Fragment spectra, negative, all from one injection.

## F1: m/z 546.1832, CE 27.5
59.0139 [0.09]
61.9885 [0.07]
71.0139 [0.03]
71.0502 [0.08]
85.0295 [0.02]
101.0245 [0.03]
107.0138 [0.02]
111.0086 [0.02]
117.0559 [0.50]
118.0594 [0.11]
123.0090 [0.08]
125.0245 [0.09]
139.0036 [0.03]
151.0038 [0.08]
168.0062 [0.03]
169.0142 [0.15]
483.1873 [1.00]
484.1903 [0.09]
Ion formula probably C23H32NO14-.

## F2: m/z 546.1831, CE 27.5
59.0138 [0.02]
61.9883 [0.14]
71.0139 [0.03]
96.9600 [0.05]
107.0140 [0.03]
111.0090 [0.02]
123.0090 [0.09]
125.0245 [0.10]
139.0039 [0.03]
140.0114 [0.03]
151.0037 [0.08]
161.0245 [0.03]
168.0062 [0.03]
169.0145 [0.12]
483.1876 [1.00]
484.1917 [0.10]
Ion formula probably C23H32NO14-.

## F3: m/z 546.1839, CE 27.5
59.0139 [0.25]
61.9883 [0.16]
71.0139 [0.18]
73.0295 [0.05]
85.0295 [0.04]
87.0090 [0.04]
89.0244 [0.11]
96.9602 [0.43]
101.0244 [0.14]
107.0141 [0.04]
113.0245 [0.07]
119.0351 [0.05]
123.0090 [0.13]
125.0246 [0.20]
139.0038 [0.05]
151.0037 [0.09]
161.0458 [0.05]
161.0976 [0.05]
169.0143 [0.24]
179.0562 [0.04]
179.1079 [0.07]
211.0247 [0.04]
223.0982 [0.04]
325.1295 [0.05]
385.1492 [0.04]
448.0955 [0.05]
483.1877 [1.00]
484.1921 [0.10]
Ion formula probably C23H32NO14-.

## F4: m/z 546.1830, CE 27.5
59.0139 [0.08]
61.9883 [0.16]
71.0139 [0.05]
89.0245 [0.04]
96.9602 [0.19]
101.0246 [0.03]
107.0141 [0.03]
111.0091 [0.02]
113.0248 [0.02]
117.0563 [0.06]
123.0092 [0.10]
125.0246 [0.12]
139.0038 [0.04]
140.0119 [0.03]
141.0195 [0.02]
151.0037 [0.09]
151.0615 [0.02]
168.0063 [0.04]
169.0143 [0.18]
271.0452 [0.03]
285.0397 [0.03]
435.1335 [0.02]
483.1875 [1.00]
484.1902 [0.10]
Ion formula probably C23H32NO14-.

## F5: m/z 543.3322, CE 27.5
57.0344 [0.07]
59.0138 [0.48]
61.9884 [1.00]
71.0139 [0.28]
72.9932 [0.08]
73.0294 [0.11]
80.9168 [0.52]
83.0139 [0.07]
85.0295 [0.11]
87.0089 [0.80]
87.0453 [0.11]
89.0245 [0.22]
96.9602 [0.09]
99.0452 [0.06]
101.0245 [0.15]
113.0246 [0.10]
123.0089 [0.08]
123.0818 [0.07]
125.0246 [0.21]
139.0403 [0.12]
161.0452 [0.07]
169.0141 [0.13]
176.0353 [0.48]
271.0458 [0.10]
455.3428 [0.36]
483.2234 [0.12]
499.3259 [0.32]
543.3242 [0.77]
By mass alone: 139.0403 C7H7O3-, 125.0246 C6H5O3-, 123.0818 C8H11O-, 113.0246 C5H5O3-, 101.0245 C4H5O3-, 99.0452 C5H7O2-, 89.0245 C3H5O3-, 87.0453 C4H7O2-, 87.0089 C3H3O3-, 85.0295 C4H5O2-, 83.0139 C4H3O2-, 73.0294 C3H5O2-, 72.9932 C2HO3-, 71.0139 C3H3O2-, 59.0138 C2H3O2-, 57.0344 C3H5O-. Commonly read as 89.0245 (lactate), though other structures fit.

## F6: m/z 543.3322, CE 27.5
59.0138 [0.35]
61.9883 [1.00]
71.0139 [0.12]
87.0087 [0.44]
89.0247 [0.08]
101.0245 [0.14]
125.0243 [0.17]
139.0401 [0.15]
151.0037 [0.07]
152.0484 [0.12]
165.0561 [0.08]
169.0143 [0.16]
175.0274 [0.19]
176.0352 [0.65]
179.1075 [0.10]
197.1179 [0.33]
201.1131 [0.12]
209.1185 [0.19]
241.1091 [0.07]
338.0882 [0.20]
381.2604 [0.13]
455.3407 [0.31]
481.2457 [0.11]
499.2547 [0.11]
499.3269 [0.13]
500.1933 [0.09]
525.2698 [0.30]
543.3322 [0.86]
By mass alone: 139.0401 C7H7O3-, 125.0243 C6H5O3-, 101.0245 C4H5O3-, 89.0247 C3H5O3-, 87.0087 C3H3O3-, 71.0139 C3H3O2-, 59.0138 C2H3O2-.

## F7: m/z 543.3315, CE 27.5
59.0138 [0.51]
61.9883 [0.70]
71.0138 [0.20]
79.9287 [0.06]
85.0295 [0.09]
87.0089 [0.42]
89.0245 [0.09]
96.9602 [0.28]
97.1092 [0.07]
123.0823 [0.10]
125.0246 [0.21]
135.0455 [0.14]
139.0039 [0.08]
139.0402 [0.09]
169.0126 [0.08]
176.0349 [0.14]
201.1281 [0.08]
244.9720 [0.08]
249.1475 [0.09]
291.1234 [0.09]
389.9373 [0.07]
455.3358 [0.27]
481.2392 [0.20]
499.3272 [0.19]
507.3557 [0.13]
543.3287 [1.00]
Neutral losses: HCl to 507.3557. By mass alone: 139.0402 C7H7O3-, 125.0246 C6H5O3-, 89.0245 C3H5O3-, 87.0089 C3H3O3-, 85.0295 C4H5O2-, 71.0138 C3H3O2-, 59.0138 C2H3O2-.

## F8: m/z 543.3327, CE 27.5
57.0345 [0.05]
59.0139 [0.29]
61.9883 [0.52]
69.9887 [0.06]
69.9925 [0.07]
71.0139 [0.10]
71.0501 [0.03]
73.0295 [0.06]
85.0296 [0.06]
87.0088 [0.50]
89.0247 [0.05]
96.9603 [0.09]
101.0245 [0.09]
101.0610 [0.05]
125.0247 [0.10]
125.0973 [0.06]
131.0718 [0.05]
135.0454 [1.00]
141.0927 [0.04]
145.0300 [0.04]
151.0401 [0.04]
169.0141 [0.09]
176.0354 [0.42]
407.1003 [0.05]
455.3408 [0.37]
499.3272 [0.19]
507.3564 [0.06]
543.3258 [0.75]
By mass alone: 125.0973 C8H13O-, 125.0247 C6H5O3-, 101.0245 C4H5O3-, 87.0088 C3H3O3-, 85.0296 C4H5O2-, 73.0295 C3H5O2-, 71.0139 C3H3O2-, 59.0139 C2H3O2-, 57.0345 C3H5O-.

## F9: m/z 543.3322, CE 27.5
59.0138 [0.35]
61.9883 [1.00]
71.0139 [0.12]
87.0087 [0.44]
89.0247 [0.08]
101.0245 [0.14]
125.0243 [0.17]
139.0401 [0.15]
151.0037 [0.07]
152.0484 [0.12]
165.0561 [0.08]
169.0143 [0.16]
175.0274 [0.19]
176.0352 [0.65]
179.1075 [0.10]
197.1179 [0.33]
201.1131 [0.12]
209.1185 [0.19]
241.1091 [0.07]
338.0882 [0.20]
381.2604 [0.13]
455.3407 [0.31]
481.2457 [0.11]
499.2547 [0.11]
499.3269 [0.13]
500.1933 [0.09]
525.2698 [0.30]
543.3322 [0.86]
By mass alone: 139.0401 C7H7O3-, 125.0243 C6H5O3-, 101.0245 C4H5O3-, 89.0247 C3H5O3-, 87.0087 C3H3O3-, 71.0139 C3H3O2-, 59.0138 C2H3O2-.

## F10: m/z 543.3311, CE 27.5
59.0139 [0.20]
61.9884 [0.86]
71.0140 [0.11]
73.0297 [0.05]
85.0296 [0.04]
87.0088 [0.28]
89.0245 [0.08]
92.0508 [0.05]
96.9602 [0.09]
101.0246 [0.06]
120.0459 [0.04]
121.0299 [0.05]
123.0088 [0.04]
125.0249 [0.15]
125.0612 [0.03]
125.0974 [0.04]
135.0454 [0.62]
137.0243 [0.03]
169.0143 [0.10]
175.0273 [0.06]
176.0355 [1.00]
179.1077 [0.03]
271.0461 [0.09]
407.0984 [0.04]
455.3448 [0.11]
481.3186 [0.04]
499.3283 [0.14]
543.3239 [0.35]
By mass alone: 125.0249 C6H5O3-, 101.0246 C4H5O3-, 92.0508 C6H6N-, 89.0245 C3H5O3-, 87.0088 C3H3O3-, 71.0140 C3H3O2-, 59.0139 C2H3O2-.

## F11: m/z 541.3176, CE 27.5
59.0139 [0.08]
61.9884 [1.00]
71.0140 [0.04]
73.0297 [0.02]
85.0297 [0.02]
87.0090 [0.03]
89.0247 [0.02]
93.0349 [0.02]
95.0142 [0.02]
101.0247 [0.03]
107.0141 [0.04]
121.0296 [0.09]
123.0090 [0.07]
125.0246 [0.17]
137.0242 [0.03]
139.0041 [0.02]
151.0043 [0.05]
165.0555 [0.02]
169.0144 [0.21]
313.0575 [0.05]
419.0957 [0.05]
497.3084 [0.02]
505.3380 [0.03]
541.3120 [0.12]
By mass alone: 125.0246 C6H5O3-, 59.0139 C2H3O2-.

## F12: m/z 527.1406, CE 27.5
59.0138 [0.06] (C2H3O2-)
71.0138 [0.06] (C3H3O2-)
96.9602 [0.19]
107.0139 [0.10]
111.0089 [0.05] (C5H3O3-)
123.0089 [0.22]
125.0245 [0.52] (C6H5O3-)
139.0039 [0.09]
140.0117 [0.07]
145.0296 [0.10] (C9H5O2-)
151.0039 [0.11]
161.0246 [0.07] (C9H5O3-)
162.0324 [0.11] (C9H6O3-•)
163.0401 [0.08] (C9H7O3-)
168.0066 [0.17] (C7H4O5-•)
169.0143 [0.62] (C7H5O5-)
183.0296 [0.06] (C8H7O5-)
195.0667 [0.06] (C10H11O4-)
211.0249 [0.50] (C9H7O6-)
225.0405 [0.08] (C10H9O6-)
271.0459 [0.56] (C11H11O8-)
275.0197 [0.05] (C13H7O7-)
285.0616 [0.09] (C12H13O8-)
300.9987 [0.09]
331.0668 [0.07] (C13H15O10-)
509.1302 [1.00] (C23H25O13-)
510.1337 [0.10]
527.1414 [0.73] (C23H27O14- precursor)
Tentatively COc1cc(C(O)C(CO)OC2OC(COC(=O)c3cc(O)c(O)c(O)c3)C(O)C(O)C2O)ccc1O or a related isomer (C23H28O14, [M-H]-). (p = 0.51).

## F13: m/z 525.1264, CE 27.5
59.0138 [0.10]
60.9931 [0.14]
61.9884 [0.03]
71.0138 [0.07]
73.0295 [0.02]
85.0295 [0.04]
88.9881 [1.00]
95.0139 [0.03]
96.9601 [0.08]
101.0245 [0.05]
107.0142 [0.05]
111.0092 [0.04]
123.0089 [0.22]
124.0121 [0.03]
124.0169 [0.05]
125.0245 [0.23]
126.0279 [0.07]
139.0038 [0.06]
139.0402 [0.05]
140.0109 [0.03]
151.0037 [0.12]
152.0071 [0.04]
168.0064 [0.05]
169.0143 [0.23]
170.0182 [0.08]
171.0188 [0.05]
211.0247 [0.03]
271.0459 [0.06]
By mass alone: 139.0402 C7H7O3-, 125.0245 C6H5O3-, 101.0245 C4H5O3-, 71.0138 C3H3O2-, 59.0138 C2H3O2-.

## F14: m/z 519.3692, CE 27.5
59.0138 [1.00] (C2H3O2-)
459.3510 [0.02]
501.3261 [0.03]
Ion formula probably C31H51O6-. (p = 0.78).

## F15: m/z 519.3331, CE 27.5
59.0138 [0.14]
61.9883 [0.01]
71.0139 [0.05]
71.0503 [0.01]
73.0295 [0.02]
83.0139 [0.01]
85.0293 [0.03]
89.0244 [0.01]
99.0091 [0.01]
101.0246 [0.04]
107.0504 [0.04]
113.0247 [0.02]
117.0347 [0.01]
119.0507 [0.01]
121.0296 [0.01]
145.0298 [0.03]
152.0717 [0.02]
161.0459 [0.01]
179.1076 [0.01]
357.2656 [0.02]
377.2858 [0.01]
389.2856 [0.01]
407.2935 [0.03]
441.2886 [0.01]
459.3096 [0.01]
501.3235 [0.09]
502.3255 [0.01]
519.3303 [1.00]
Neutral losses: H2O to 501.3235. By mass alone: 161.0459 C6H9O5-, 152.0717 C8H10NO2-, 113.0247 C5H5O3-, 107.0504 C7H7O-, 101.0246 C4H5O3-, 99.0091 C4H3O3-, 89.0244 C3H5O3-, 85.0293 C4H5O2-, 83.0139 C4H3O2-, 73.0295 C3H5O2-, 71.0503 C4H7O-, 71.0139 C3H3O2-, 59.0138 C2H3O2-.

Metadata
Species named by the depositors: Syzygium hancei
Mass spectrometer: Q Exactive
Dataset: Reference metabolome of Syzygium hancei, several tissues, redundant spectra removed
